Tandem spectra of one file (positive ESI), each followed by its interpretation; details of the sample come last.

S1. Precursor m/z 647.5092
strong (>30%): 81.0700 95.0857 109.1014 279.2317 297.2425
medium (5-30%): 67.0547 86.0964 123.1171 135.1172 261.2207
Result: Small ions: 135.1172 C10H15+, 123.1171 C9H15+, 109.1014 C8H13+, 95.0857 C7H11+, 86.0964 C5H12N+, 81.0700 C6H9+, 67.0547 C5H7+. Eluted at 5.8 min.

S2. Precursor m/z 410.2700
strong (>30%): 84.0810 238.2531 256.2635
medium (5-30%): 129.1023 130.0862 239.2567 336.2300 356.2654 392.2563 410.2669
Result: Tentative formulas, best first: C26H36NO3+ (60% of fragment height). Under C26H36NO3+: peaks explained: 130.0862 C6H12NO2+, 84.0810 C5H10N+. Eluted at 5.7 min.

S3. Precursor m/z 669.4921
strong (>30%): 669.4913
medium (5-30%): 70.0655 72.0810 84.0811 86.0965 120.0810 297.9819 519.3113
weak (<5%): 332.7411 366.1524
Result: Small ions: 120.0810 C8H10N+, 86.0965 C5H12N+, 84.0811 C5H10N+, 72.0810 C4H10N+, 70.0655 C4H8N+. Eluted at 5.7 min.

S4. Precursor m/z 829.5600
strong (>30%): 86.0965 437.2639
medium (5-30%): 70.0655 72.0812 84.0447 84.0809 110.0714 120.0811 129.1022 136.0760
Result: Small ions: 136.0760 C8H10NO+, 129.1022 C6H13N2O+, 120.0811 C8H10N+, 110.0714 C5H8N3+, 86.0965 C5H12N+, 84.0809 C5H10N+, 84.0447 C4H6NO+, 72.0812 C4H10N+, 70.0655 C4H8N+. Eluted at 5.7 min.

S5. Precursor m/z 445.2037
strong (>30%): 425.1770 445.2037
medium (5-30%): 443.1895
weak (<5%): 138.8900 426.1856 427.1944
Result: Tentative formulas, best first: C25H33O5S+ (88% of fragment height); C19H34NaO10+ (88% of fragment height). Eluted at 5.8 min.

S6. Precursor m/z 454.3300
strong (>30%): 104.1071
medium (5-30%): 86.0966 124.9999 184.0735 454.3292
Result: Probably LPC O-14:0, C22H48NO6P, as [M+H]+. Confidence 0.81. Eluted at 5.8 min.
Peak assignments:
86.0966 C5H12N+
104.1071 C5H14NO+
124.9999 C2H6O4P+
184.0735 C5H15NO4P+
454.3292 precursor

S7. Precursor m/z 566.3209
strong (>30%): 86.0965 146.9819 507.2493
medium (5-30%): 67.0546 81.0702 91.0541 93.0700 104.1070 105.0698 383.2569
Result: Likely formula C28H50NO7P ([M+Na]+, ion C28H50NNaO7P+). Class: Glycerophospholipids. Confidence 0.98. Eluted at 5.9 min.
Peak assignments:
67.0546 C5H7+
81.0702 C6H9+
86.0965 C5H12N+
91.0541 C7H7+
93.0700 C7H9+
104.1070 C5H14NO+
105.0698 C8H9+
146.9819 C2H5NaO4P+
507.2493 C25H41NaO7P+

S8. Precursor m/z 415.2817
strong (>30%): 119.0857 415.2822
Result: Likely formula C24H40O4 ([M+Na]+, ion C24H40NaO4+). Confidence 0.88. Eluted at 5.7 min.
Ranked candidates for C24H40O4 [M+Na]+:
0.18 Deoxycholic acid, CC(CCC(=O)O)C1CCC2C3CCC4CC(O)CCC4(C)C3CC(O)C12C
0.10 CCCCC(C)CC(O)C=CC1C(O)CC2C=C(CCCCC(=O)OC)CC21
0.09 Hyodeoxycholic acid, CC(CCC(=O)O)C1CCC2C3CC(O)C4CC(O)CCC4(C)C3CCC12C
0.07 ChenoDeoxyCholic acid, CC(CCC(=O)O)C1CCC2C3C(O)CC4CC(O)CCC4(C)C3CCC12C
0.06 COC(=O)CCCC=CCC1C(=O)CC(C)C1CCCC(OC)C1(C)CCC1
0.50 not listed
Peak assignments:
119.0857 C9H11+
415.2822 precursor

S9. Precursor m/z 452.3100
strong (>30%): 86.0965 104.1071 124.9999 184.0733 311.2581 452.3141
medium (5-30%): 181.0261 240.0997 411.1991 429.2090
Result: Small ions: 104.1071 C5H14NO+, 86.0965 C5H12N+. Eluted at 5.8 min.

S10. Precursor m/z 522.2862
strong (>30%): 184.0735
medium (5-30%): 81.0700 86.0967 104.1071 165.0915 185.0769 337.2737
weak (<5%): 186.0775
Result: Small ions: 165.0915 C10H13O2+, 104.1071 C5H14NO+, 86.0967 C5H12N+, 81.0700 C6H9+. Eluted at 5.8 min.

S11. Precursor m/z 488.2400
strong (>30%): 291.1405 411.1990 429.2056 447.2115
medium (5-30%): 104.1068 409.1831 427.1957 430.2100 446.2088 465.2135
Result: Small ions: 104.1068 C5H14NO+. Eluted at 5.7 min.

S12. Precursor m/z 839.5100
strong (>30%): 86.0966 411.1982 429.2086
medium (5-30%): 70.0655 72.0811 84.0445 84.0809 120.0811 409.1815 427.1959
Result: Small ions: 120.0811 C8H10N+, 86.0966 C5H12N+, 84.0809 C5H10N+, 84.0445 C4H6NO+, 72.0811 C4H10N+, 70.0655 C4H8N+. Eluted at 5.7 min.

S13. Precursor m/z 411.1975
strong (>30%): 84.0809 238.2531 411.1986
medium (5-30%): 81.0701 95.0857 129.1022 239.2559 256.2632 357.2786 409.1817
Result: Tentative formulas, best first: C17H35N2O5S2+ (77% of fragment height). Small ions: 129.1022 C6H13N2O+, 95.0857 C7H11+, 84.0809 C5H10N+, 81.0701 C6H9+. Eluted at 5.7 min.

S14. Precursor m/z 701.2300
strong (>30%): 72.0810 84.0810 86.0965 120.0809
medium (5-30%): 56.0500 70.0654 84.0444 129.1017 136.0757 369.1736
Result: Small ions: 136.0757 C8H10NO+, 120.0809 C8H10N+, 86.0965 C5H12N+, 84.0810 C5H10N+, 84.0444 C4H6NO+, 72.0810 C4H10N+, 70.0654 C4H8N+, 56.0500 C3H6N+. Eluted at 5.7 min.

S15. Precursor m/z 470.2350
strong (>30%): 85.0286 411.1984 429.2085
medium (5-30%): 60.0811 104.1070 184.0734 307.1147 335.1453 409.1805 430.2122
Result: Tentative formulas, best first: C18H36N3O11+ (85% of fragment height). Small ions: 104.1070 C5H14NO+, 85.0286 C4H5O2+, 60.0811 C3H10N+. Eluted at 5.7 min.

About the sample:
Source: Mus musculus
MS platform: Q Exactive
Preparation in this study: Tissue extracted with methanol-water (1:1), sulfadimethoxine internal standard; reverse phase C18 LC-MS/MS on Q Exactive, positive electrospray.
Material: caecum
Method: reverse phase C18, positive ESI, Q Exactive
Extract: methanol-water (1:1)
Dataset: ABX 3D Mouse Plates 1-16
